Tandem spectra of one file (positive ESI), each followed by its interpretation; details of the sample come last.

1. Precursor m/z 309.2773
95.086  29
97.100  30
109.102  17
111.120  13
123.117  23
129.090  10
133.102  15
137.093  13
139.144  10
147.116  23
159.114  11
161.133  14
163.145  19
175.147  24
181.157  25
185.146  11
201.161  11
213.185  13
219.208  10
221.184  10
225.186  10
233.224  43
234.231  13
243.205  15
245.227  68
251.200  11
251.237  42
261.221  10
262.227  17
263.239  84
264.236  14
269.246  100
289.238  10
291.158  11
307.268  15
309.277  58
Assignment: Fragments: 269.246 C17H33O2+, 245.227 C18H29+, 233.224 C17H29+. A weak lead: FA 18:2 ethyl ester, C20H36O2, [M+H]+. Confidence 0.54. tR 7.4 min.

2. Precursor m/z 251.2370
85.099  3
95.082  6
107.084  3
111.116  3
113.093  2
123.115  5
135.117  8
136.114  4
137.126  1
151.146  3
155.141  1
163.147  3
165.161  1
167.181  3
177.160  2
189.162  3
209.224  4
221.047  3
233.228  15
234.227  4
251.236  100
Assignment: Best ion formula, uncertain: C17H31O+. May be an in-source fragment. tR 7.5 min.

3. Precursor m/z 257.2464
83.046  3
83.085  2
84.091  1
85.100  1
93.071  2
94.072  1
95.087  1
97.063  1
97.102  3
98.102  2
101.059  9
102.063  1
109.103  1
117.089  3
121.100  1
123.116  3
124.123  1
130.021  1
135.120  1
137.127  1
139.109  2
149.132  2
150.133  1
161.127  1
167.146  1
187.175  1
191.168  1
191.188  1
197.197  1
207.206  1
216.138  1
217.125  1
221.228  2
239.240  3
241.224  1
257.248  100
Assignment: Ion formula C16H33O2+; adduct and structure open. tR 7.6 min.

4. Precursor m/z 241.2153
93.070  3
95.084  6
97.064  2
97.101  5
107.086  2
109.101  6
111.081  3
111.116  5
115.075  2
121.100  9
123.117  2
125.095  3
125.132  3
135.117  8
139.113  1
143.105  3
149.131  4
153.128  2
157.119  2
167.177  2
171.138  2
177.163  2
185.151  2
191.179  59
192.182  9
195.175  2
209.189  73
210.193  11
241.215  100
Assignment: Losses from the precursor: CH4O to 209.189. Assigned ions: 209.189 C14H25O+, 191.179 C14H23+, 121.100 C9H13+, 109.101 C8H13+, 97.101 C7H13+, 95.084 C7H11+. A weak lead: FA 14:1 methyl ester, C15H28O2, [M+H]+. Confidence 0.52. tR 7.6 min.

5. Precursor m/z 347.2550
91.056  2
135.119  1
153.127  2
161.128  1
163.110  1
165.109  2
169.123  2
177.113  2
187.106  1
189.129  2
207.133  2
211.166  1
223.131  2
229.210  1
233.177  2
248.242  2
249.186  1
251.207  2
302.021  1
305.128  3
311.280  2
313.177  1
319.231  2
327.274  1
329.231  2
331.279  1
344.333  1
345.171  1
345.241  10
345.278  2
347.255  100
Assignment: Ion formula C20H36NaO3+; adduct and structure open. Another ion of the same compound would help confirm this. tR 7.6 min.

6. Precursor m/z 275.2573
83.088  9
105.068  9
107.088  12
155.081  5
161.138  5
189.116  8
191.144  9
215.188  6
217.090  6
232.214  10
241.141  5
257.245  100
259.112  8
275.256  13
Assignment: Losses from the precursor: H2O to 257.245. Best ion formula, uncertain: C16H35O3+. May be an in-source fragment. Confidence 0.64. tR 7.6 min.

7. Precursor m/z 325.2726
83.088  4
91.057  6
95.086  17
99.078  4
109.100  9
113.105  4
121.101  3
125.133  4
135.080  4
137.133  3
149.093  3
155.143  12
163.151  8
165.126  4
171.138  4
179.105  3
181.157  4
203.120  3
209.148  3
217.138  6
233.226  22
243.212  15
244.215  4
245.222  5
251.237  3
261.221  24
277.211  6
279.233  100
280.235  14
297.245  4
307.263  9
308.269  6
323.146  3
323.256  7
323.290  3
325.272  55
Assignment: Ion formula C20H37O3+; adduct and structure open. A better scan would help confirm this. Confidence 0.97. tR 7.6 min.

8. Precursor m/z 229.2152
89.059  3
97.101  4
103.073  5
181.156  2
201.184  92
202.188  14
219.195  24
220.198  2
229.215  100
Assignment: Losses from the precursor: C2H4 to 201.184. Tentatively Ethyl dodecanoate, CCCCCCCCCCCC(=O)OCC or a related isomer (C14H28O2, [M+H]+). Class: Fatty Acyls. Confidence 0.68. tR 7.7 min.
Candidates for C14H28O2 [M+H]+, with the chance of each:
  Ethyl dodecanoate, CCCCCCCCCCCC(=O)OCC (0.68)
  none of these (0.32)

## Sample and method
Organism: Homo sapiens
Instrument: maXis
Preparation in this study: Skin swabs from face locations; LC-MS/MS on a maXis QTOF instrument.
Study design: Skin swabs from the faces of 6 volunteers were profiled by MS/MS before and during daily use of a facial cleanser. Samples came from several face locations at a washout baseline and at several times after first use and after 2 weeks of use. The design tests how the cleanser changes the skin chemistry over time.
Sample metadata: time: day 1, 8 hours after first use; material: facial skin swab; treatment: Colgate facial cleanser
Dataset: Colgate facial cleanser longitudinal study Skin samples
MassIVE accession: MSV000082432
